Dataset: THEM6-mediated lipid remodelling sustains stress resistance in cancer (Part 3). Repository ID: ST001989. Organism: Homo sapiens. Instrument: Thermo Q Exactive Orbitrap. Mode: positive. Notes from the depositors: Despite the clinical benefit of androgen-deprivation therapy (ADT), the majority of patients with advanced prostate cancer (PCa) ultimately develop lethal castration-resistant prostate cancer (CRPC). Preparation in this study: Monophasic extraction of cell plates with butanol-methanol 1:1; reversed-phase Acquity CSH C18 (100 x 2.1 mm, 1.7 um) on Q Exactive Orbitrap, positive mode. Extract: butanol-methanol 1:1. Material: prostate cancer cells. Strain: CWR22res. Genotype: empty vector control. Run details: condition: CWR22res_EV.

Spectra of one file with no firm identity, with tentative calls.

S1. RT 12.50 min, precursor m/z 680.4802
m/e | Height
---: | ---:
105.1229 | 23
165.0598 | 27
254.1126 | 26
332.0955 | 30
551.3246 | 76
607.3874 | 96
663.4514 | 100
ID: [M+NH4]+ of C42H63O4P; best candidate, uncertain: Tris(2,4-di-tert-butylphenyl)phosphate, CC(C)(C)c1ccc(OP(=O)(Oc2ccc(C(C)(C)C)cc2C(C)(C)C)Oc2ccc(C(C)(C)C)cc2C(C)(C)C)c(C(C)(C)C)c1. Confidence 0.61.
Fragment ions: 551.3246: C34H48O4P+; 607.3874: C38H56O4P+ (C4H11N lost); 663.4514: C42H64O4P+ (NH3 lost)
Candidates for C42H63O4P [M+NH4]+, with the chance of each: Tris(2,4-di-tert-butylphenyl)phosphate, CC(C)(C)c1ccc(OP(=O)(Oc2ccc(C(C)(C)C)cc2C(C)(C)C)Oc2ccc(C(C)(C)C)cc2C(C)(C)C)c(C(C)(C)C)c1 (0.61); none of these (0.39)

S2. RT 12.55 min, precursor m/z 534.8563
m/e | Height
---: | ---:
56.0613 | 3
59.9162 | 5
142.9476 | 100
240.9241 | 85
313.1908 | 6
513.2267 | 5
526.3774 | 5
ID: Reads as salt cluster ion (C4H4O12F6P2Na5+). Confidence 0.57.

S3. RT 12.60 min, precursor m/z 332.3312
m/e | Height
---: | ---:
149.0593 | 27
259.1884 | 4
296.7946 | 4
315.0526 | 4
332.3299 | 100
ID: Best ion formula, uncertain: C23H42N+.

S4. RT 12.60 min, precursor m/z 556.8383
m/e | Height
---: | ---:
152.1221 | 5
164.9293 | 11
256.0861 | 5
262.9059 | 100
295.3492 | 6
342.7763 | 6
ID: Likely inorganic or metal-containing ion. Confidence 0.65.

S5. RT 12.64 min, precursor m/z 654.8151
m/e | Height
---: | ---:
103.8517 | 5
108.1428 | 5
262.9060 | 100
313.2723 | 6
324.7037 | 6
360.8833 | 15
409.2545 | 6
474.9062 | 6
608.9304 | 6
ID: Likely inorganic or metal-containing ion. Confidence 0.80.

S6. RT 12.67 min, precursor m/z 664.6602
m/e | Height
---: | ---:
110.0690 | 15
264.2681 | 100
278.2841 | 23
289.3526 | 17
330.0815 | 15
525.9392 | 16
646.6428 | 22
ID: Formula candidates: C43H86NO3+ (42% of fragment height). If right, neutral C43H85NO3, [M+H]+. Under C43H86NO3+: main product ions: 278.2841 C19H36N+, 264.2681 C18H34N+. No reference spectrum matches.

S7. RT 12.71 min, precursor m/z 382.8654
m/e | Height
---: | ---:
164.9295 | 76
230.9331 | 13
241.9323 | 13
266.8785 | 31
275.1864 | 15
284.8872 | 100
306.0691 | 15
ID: Likely inorganic or metal-containing ion. Confidence 0.80.

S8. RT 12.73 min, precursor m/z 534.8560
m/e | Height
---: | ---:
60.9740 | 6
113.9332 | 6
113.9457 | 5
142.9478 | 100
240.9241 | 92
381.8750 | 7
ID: Likely inorganic or metal-containing ion. Confidence 0.65.

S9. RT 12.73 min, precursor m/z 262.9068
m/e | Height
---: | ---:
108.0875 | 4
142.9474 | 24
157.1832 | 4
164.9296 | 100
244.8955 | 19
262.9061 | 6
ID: Likely inorganic or metal-containing ion. Confidence 0.80.

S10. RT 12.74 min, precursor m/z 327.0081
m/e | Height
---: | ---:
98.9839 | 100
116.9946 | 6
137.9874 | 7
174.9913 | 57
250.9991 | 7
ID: Best ion formula, uncertain: C9H19Cl3O4P+. Confidence 0.80.
Candidates for C9H18Cl3O4P [M+H]+, with the chance of each: Tris(2-chloropropyl) phosphate, CC(Cl)COP(=O)(OCC(C)Cl)OCC(C)Cl (0.39); Tris(1-chloro-2-propyl)phosphate, CC(CCl)OP(=O)(OC(C)CCl)OC(C)CCl (0.17); bis(1-chloropropan-2-yl) 2-chloropropyl phosphate, CC(Cl)COP(=O)(OC(C)CCl)OC(C)CCl (0.06); 1-chloropropan-2-yl bis(2-chloropropyl) phosphate, CC(Cl)COP(=O)(OCC(C)Cl)OC(C)CCl (0.04); Tris(3-chloropropyl) phosphate, O=P(OCCCCl)(OCCCCl)OCCCCl (0.04); none of these (0.30)

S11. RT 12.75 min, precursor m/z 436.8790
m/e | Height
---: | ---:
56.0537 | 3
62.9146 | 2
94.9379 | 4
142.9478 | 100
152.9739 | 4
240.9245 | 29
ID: Likely inorganic or metal-containing ion. Confidence 0.65.

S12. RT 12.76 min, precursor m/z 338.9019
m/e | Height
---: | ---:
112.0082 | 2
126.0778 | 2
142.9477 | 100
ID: Likely inorganic or metal-containing ion. Confidence 0.65.

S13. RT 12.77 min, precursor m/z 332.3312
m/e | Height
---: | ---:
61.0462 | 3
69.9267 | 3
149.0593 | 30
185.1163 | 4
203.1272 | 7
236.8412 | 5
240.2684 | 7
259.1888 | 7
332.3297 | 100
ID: Best ion formula, uncertain: C23H42N+. This spectrum alone may not be enough to confirm it.

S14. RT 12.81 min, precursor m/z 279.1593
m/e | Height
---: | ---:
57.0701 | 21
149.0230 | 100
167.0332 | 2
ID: [M+H]+ of C16H22O4; a weak lead is Dibutyl phthalate, CCCCOC(=O)c1ccccc1C(=O)OCCCC or something close to it. Class: Benzene and substituted derivatives. Confidence 0.55.
Fragment ions: 57.0701: C4H9+; 149.0230: C8H5O3+
Candidates for C16H22O4 [M+H]+, with the chance of each: Dibutyl phthalate, CCCCOC(=O)c1ccccc1C(=O)OCCCC (0.55); Diisobutyl phthalate, CC(C)COC(=O)c1ccccc1C(=O)OCC(C)C (0.11); none of these (0.34)

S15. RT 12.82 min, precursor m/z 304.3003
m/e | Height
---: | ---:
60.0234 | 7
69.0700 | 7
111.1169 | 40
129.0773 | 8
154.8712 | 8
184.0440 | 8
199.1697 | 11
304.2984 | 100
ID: Formula candidates: C21H38N+ (39% of fragment height). Under C21H38N+: fragment formulas: 111.1169 C8H15+, 69.0700 C5H9+. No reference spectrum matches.

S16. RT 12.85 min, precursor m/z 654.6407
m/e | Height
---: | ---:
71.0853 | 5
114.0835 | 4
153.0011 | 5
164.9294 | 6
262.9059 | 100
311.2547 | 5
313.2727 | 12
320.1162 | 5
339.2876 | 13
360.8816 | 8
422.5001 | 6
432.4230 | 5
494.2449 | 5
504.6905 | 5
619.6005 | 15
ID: Likely inorganic or metal-containing ion. Confidence 0.80.

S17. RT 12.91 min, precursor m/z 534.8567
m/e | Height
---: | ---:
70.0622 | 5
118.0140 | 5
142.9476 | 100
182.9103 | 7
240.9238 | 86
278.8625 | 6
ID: Likely inorganic or metal-containing ion. Confidence 0.65.

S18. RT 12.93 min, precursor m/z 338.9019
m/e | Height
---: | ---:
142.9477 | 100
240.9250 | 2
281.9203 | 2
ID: Likely inorganic or metal-containing ion. Confidence 0.65.

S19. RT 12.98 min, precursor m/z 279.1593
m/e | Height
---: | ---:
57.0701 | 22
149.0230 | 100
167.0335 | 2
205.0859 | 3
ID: [M+H]+ of C16H22O4; a weak lead is Dibutyl phthalate, CCCCOC(=O)c1ccccc1C(=O)OCCCC or something close to it. Class: Benzene and substituted derivatives. Confidence 0.55.
Fragment ions: 57.0701: C4H9+; 149.0230: C8H5O3+
Candidates for C16H22O4 [M+H]+, with the chance of each: Dibutyl phthalate, CCCCOC(=O)c1ccccc1C(=O)OCCCC (0.55); Diisobutyl phthalate, CC(C)COC(=O)c1ccccc1C(=O)OCC(C)C (0.11); none of these (0.34)

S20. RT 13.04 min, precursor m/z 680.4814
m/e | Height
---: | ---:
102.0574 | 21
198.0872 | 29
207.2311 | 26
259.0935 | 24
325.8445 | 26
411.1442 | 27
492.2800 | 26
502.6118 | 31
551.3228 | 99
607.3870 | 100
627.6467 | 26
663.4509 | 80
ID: [M+NH4]+ of C42H63O4P, probably Tris(2,4-di-tert-butylphenyl)phosphate, CC(C)(C)c1ccc(OP(=O)(Oc2ccc(C(C)(C)C)cc2C(C)(C)C)Oc2ccc(C(C)(C)C)cc2C(C)(C)C)c(C(C)(C)C)c1. Some main peaks are unassigned, so the spectrum may be mixed.

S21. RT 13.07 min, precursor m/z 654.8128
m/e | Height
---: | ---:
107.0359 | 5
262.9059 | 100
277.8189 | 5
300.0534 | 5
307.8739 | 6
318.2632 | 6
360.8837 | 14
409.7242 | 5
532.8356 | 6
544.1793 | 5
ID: Likely inorganic or metal-containing ion. Confidence 0.65.

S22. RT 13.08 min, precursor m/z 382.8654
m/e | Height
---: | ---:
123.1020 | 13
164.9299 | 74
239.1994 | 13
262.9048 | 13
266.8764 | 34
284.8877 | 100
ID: Likely inorganic or metal-containing ion. Confidence 0.80.
